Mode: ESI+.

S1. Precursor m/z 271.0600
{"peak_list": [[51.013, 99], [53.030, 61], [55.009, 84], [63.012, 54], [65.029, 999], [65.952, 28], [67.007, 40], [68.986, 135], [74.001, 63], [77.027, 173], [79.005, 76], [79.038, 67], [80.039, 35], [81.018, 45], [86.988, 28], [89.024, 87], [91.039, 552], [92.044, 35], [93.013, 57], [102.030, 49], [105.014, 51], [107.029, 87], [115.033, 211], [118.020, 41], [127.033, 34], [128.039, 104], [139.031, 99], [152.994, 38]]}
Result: Ion formula C15H11O5+; adduct and structure open. A better scan would help confirm this. Some main peaks are unassigned, so the spectrum may be mixed. It comes off at 1.2 min.

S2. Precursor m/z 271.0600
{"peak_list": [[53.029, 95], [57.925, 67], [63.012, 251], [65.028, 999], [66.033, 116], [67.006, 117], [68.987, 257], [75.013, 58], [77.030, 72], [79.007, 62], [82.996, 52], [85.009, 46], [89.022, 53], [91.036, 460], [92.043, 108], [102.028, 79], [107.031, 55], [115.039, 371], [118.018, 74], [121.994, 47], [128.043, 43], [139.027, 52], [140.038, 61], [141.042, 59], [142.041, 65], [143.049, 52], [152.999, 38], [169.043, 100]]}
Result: Tentative composition C15H11O5+. A better scan would help confirm this. Some main peaks are unassigned, so the spectrum may be mixed. It comes off at 1.2 min.

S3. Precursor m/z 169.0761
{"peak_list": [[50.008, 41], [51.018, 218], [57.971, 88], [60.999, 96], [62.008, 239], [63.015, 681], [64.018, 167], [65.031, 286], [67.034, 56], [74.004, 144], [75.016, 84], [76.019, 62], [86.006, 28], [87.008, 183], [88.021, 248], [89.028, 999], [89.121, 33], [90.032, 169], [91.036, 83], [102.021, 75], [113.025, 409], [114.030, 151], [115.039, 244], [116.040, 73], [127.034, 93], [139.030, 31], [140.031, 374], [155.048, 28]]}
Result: Ion formula C11H9N2+; adduct and structure open. A better scan would help confirm this. Some main peaks are unassigned, so the spectrum may be mixed. It comes off at 1.1 min.

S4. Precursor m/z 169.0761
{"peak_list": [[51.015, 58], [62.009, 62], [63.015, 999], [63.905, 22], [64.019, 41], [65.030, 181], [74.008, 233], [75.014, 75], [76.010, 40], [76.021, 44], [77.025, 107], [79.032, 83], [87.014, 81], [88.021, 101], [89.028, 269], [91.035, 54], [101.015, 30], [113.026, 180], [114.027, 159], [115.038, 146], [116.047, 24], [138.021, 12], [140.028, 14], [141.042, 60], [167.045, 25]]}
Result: Ion formula C11H9N2+; adduct and structure open. A better scan would help confirm this. Some main peaks are unassigned, so the spectrum may be mixed. It comes off at 1.1 min.

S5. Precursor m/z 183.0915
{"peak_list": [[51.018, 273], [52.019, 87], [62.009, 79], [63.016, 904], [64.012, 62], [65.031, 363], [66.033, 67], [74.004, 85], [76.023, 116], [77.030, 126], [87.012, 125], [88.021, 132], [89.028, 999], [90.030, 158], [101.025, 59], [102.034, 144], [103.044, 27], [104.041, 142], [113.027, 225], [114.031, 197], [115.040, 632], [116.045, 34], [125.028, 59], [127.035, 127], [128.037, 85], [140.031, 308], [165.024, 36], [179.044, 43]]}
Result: Tentative composition C12H11N2+. A better scan would help confirm this. Some main peaks are unassigned, so the spectrum may be mixed. It comes off at 1.1 min.

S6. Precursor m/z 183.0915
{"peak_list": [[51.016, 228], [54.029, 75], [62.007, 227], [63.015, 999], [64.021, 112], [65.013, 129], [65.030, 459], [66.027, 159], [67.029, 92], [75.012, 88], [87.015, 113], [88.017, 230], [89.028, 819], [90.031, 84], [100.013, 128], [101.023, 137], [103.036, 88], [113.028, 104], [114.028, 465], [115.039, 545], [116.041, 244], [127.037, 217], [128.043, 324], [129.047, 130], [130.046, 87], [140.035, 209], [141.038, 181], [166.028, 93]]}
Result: Tentative composition C12H11N2+. A better scan would help confirm this. Some main peaks are unassigned, so the spectrum may be mixed. It comes off at 1.1 min.

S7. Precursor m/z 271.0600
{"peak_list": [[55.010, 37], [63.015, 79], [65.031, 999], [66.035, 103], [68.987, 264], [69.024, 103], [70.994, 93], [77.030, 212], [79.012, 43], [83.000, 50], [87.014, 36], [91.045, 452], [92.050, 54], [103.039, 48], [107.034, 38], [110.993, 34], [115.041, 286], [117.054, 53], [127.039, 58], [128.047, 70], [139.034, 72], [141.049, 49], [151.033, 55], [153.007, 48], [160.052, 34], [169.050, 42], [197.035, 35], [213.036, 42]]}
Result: Ion formula C15H11O5+; adduct and structure open. A better scan would help confirm this. Some main peaks are unassigned, so the spectrum may be mixed. It comes off at 1.2 min.

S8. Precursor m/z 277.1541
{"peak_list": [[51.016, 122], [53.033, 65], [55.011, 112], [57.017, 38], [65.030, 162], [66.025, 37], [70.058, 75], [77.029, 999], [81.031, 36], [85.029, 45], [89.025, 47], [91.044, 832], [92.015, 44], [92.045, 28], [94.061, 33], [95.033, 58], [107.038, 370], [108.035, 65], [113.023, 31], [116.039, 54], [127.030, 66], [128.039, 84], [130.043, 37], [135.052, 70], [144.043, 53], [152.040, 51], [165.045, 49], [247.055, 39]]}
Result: Ion formula C15H21N2O3+; adduct and structure open. A better scan would help confirm this. Some main peaks are unassigned, so the spectrum may be mixed. It comes off at 1.1 min.

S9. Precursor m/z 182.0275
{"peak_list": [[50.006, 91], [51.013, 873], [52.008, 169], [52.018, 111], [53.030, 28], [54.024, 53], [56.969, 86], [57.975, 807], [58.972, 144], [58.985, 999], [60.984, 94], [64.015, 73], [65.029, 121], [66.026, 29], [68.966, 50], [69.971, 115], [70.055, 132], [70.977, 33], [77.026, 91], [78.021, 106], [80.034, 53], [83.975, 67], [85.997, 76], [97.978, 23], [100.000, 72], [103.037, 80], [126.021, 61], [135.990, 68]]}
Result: Tentative composition C8H8NO2S+. A better scan would help confirm this. It comes off at 1.2 min.

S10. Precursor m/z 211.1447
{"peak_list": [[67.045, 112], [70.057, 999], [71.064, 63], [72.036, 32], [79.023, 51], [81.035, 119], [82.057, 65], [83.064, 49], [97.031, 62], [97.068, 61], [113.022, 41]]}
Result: Tentative composition C11H19N2O2+. A better scan would help confirm this. Some main peaks are unassigned, so the spectrum may be mixed. It comes off at 1.2 min.

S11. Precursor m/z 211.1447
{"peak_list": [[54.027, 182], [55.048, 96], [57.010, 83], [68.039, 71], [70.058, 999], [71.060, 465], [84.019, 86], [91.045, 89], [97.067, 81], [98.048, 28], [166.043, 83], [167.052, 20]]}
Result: Tentative composition C11H19N2O2+. A better scan would help confirm this. Some main peaks are unassigned, so the spectrum may be mixed. It comes off at 1.2 min.

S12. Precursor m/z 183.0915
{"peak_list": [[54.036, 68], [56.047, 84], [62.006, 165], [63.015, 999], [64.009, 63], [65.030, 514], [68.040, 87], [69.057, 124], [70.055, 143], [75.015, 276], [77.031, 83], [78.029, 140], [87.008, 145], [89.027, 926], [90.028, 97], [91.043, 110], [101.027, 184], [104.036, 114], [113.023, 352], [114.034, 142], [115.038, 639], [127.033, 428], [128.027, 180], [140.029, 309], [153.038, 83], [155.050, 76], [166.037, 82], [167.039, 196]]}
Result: Tentative composition C12H11N2+. A better scan would help confirm this. Some main peaks are unassigned, so the spectrum may be mixed. It comes off at 1.1 min.

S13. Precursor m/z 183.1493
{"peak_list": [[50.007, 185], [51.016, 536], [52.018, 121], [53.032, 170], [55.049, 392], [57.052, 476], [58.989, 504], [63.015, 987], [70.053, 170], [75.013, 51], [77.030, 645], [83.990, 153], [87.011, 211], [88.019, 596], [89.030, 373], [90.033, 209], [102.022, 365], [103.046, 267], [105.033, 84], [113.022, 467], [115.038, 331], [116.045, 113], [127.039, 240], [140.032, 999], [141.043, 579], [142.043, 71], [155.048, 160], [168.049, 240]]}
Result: Tentative composition C10H19N2O+. A better scan would help confirm this. Some main peaks are unassigned, so the spectrum may be mixed. It comes off at 1.2 min.

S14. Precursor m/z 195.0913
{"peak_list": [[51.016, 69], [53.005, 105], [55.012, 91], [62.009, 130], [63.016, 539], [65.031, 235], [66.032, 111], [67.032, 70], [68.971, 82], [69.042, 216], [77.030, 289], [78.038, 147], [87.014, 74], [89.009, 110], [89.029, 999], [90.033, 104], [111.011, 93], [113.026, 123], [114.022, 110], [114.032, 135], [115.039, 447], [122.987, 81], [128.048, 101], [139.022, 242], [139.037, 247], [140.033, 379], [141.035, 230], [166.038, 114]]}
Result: Ion formula C13H11N2+; adduct and structure open. A better scan would help confirm this. Some main peaks are unassigned, so the spectrum may be mixed. It comes off at 1.1 min.

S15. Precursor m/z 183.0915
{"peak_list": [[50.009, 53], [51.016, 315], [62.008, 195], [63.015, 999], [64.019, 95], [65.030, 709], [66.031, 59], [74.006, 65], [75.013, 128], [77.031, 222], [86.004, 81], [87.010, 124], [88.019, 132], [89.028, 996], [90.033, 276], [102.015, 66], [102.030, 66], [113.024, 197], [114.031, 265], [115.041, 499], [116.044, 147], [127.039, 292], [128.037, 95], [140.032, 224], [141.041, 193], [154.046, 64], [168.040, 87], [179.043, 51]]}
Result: Tentative composition C12H11N2+. A better scan would help confirm this. Some main peaks are unassigned, so the spectrum may be mixed. It comes off at 1.1 min.

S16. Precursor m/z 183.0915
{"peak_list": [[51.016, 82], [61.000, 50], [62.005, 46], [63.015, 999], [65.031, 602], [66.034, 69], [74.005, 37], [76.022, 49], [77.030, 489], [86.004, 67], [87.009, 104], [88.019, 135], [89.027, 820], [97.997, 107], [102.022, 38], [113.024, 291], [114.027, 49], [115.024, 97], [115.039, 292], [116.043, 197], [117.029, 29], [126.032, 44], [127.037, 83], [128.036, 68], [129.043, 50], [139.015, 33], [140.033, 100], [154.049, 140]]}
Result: Tentative composition C12H11N2+. A better scan would help confirm this. Some main peaks are unassigned, so the spectrum may be mixed. It comes off at 1.1 min.

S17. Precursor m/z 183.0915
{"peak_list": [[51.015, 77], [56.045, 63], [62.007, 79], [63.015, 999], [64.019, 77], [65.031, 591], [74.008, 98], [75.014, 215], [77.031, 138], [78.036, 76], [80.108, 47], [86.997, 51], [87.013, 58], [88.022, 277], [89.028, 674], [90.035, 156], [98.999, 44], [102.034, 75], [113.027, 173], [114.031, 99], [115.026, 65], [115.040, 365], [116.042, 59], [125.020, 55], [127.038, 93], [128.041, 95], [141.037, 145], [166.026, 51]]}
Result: Tentative composition C12H11N2+. A better scan would help confirm this. Some main peaks are unassigned, so the spectrum may be mixed. It comes off at 1.1 min.

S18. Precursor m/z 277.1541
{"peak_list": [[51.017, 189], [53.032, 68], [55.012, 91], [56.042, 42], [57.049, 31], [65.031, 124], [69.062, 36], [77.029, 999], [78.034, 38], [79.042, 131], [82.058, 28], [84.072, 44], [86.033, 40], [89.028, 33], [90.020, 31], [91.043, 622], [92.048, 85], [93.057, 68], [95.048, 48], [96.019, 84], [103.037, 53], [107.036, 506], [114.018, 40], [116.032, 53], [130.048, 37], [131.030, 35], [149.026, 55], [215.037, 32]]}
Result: Ion formula C15H21N2O3+; adduct and structure open. A better scan would help confirm this. Some main peaks are unassigned, so the spectrum may be mixed. It comes off at 1.1 min.

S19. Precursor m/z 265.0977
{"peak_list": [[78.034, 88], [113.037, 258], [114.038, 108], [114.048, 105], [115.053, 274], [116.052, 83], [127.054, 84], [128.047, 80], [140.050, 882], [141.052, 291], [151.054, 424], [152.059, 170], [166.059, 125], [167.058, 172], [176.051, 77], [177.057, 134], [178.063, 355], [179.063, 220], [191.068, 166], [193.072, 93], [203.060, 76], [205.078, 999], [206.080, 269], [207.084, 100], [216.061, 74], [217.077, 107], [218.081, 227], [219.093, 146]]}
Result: Likely formula C16H12N2O2 ([M+H]+, ion C16H13N2O2+). It comes off at 1.2 min.
Peaks:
78.034: C5H4N+
113.037: C9H5+
115.053: C9H7+
127.054: C10H7+
140.050: C10H6N+
151.054: C12H7+
178.063: C13H8N+
217.077: C15H9N2+
219.093: C15H11N2+
Possible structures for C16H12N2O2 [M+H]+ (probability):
Perlolyrine, OCc1ccc(-c2nccc3c2[nH]c2ccccc23)o1 (0.22)
2-(1H-indolizino[8,7-b]indol-2-yl)acetic acid, O=C(O)CC1=Cn2ccc3c4ccccc4nc-3c2C1 (0.07)
[2-(9H-pyrido[3,4-b]indol-1-yl)furan-3-yl]methanol, OCc1ccoc1-c1nccc2c1[nH]c1ccccc12 (0.03)
none of these (0.68)

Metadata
Source: Antarctic bacteria
Acquired on: Agilent QTOF
Study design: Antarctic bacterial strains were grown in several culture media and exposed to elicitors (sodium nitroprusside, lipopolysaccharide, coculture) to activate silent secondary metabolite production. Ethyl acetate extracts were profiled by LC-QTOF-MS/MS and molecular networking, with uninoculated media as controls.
Medium: IMA
Treatment: sodium nitroprusside (SNP)
Dataset: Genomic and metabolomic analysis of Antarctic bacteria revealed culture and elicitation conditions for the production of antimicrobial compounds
